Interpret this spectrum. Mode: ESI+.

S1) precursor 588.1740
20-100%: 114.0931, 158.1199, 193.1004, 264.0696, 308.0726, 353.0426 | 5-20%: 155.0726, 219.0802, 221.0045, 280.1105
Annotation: Neutral losses: C12H20O10 to 264.0696. Fragments with one fitting formula: 114.0931 C6H12NO+. RT = 2.8 min

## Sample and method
Sample origin: Homo sapiens
Mass spectrometer: Q Exactive
Study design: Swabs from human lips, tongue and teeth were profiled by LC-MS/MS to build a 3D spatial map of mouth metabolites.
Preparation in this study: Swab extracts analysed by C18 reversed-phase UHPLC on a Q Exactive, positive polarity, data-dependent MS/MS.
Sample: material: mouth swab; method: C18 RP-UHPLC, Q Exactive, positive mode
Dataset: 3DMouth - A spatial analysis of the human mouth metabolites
Tags: Human, Swab, Mouth, Teeth
MassIVE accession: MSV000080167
